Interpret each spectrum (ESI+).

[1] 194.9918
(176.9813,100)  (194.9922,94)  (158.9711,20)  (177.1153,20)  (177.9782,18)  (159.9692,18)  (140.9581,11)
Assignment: Likely inorganic or metal-containing ion. Elutes at 1.7 min.

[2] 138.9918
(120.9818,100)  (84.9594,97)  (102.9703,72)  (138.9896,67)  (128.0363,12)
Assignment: Probably not a sample metabolite as such: calcium adduct ion, CaCH7O5+. Elutes at 1.6 min.

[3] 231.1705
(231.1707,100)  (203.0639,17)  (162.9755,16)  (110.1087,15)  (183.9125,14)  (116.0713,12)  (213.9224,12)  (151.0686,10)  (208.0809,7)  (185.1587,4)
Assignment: Ion formula probably C11H23N2O3+. This scan alone may not settle the call. Elutes at 1.7 min.

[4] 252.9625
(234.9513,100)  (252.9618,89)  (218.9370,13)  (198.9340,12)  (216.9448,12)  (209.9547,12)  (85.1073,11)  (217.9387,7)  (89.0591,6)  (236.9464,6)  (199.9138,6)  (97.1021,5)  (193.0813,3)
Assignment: Likely inorganic or metal-containing ion. Elutes at 1.7 min.

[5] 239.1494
(239.1488,100) [C10H23O6+ (precursor)]  (133.0866,43) [C6H13O3+]  (89.0607,22) [C4H9O2+]  (177.1100,7)  (195.1219,7) [C8H19O5+]  (151.0968,3) [C6H15O4+]  (107.0733,3)  (134.0904,2)  (152.1014,2)  (200.9515,2)  (215.0248,2)  (223.1178,2)  (105.0398,2)  (112.9912,1)  (133.1653,1)  (153.0968,1)  (134.1187,1)  (221.1358,1)  (163.0736,1)  (163.1127,1)
Assignment: Likely pentaethylene glycol, OCCOCCOCCOCCOCCO (C10H22O6, [M+H]+). Class: Organooxygen compounds. This scan alone may not settle the call. Elutes at 1.8 min.
Candidates for C10H22O6 [M+H]+, with the chance of each: 0.83 pentaethylene glycol, OCCOCCOCCOCCOCCO | 0.17 something else

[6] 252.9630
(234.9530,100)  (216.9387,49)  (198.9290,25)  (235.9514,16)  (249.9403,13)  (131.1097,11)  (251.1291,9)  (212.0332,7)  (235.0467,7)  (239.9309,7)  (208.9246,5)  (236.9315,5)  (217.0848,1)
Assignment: Likely inorganic or metal-containing ion. Elutes at 1.6 min.

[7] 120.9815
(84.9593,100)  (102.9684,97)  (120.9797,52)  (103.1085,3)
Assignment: Likely inorganic or metal-containing ion. Elutes at 1.6 min.

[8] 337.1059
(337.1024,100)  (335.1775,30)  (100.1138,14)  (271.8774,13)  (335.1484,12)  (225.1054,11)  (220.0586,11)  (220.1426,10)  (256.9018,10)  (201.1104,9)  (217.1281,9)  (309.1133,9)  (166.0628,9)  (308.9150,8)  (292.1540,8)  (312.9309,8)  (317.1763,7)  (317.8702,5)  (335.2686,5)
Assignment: Mass differences fit CO to 309.1133. Fragments with one fitting formula: 100.1138 C6H14N+. Elutes at 1.8 min.

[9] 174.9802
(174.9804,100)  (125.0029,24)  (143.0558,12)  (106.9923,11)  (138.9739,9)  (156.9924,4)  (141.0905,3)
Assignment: Likely inorganic or metal-containing ion. This scan alone may not settle the call. Elutes at 1.7 min.

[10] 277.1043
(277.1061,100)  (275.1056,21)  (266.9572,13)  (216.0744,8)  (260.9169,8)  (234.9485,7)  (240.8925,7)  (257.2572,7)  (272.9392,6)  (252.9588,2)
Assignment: Ion formula C10H22KO6+; adduct and structure open. This ion alone may not settle the call. Elutes at 1.8 min.

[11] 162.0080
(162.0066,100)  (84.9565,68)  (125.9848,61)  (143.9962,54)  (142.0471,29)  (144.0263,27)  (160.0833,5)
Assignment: Likely inorganic or metal-containing ion. Elutes at 1.8 min.

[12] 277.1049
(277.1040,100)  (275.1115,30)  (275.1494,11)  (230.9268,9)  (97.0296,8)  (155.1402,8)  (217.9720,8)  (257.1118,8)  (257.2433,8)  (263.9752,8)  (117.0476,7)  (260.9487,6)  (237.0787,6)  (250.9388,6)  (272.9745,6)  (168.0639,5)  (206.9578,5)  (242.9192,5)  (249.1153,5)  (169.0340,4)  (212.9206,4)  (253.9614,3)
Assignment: Ion formula C10H22KO6+; adduct and structure open. This ion alone may not settle the call. Elutes at 1.8 min.

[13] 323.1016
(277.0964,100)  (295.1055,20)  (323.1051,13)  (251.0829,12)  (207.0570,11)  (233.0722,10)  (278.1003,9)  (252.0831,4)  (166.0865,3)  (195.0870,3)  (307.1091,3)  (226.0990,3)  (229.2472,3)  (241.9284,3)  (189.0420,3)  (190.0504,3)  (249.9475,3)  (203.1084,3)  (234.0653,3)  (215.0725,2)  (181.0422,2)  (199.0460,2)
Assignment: Mass differences fit CO to 295.1055, CH2O2 to 277.0964. Elutes at 1.8 min.

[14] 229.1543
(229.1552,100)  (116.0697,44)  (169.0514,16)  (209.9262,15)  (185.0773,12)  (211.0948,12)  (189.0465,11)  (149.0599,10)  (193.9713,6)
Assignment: Ion formula C11H21N2O3+; adduct and structure open. This scan alone may not settle the call. Elutes at 1.7 min.

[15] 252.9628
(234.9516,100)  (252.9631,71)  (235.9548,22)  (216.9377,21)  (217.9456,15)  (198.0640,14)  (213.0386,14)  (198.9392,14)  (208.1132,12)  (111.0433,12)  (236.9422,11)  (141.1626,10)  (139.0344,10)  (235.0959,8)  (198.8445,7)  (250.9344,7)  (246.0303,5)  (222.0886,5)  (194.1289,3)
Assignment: Likely inorganic or metal-containing ion. This scan alone may not settle the call. Elutes at 1.9 min.

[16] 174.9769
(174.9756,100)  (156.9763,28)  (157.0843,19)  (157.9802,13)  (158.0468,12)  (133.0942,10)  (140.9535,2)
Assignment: Likely inorganic or metal-containing ion. This scan alone may not settle the call. Elutes at 1.7 min.

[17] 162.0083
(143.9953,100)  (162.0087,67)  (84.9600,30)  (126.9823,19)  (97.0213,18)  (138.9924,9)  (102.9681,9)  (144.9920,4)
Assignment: Likely inorganic or metal-containing ion. This scan alone may not settle the call. Elutes at 1.7 min.

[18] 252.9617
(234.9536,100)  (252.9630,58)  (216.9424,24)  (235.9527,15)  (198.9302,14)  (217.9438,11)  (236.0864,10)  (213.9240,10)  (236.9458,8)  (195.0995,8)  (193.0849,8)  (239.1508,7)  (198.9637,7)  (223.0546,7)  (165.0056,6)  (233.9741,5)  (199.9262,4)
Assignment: Likely inorganic or metal-containing ion. Elutes at 1.7 min.

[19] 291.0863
(139.0385,100) [C7H7O3+]  (291.0872,70) [C15H15O6+ (precursor)]  (123.0429,48) [C7H7O2+]  (165.0551,24) [C9H9O3+]  (181.0463,10)  (207.0620,10)  (161.0537,6)  (163.0430,6)  (140.0421,5)  (127.0380,5) [C6H7O3+]  (179.0714,5) [C10H11O3+]  (270.1413,5)  (235.0269,5)  (255.0749,4)  (124.0465,4)  (167.0336,4) [C8H7O4+]  (208.0729,4)  (225.0955,4)  (262.0711,4)  (230.9823,4)  (284.9260,4)  (166.0612,4)
Assignment: Likely epicatechin, Oc1cc(O)c2c(c1)OC(c1ccc(O)c(O)c1)C(O)C2 (C15H14O6, [M+H]+). Elutes at 1.9 min.
Candidates for C15H14O6 [M+H]+, with the chance of each: 0.80 epicatechin, Oc1cc(O)c2c(c1)OC(c1ccc(O)c(O)c1)C(O)C2 | 0.20 something else

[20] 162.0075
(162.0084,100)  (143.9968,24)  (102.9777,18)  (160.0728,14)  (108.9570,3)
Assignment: Probably not a sample metabolite as such: iron adduct ion, FeC3H10N2O2+. This scan alone may not settle the call. Elutes at 1.8 min.

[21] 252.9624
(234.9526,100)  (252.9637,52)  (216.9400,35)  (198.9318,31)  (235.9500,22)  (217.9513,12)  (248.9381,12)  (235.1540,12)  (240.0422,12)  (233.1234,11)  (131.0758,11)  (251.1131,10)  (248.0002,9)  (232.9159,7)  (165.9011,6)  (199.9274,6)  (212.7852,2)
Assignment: Likely inorganic or metal-containing ion. Elutes at 1.7 min.

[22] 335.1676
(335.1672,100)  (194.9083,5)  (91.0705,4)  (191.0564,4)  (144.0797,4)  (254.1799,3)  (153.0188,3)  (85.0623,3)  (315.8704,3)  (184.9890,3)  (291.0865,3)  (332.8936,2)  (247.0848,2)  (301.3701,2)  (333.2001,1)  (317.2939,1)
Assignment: Ion formula C13H28NaO8+; adduct and structure open. This ion alone may not settle the call. Elutes at 1.9 min.

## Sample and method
Source: Homo sapiens
Acquired on: maXis
Method: C18 reverse phase, ESI positive, maXis
Clinical group: healthy
Material: facial skin swab
Extract: ethanol-water 1:1
Project: Shiseido skin samples
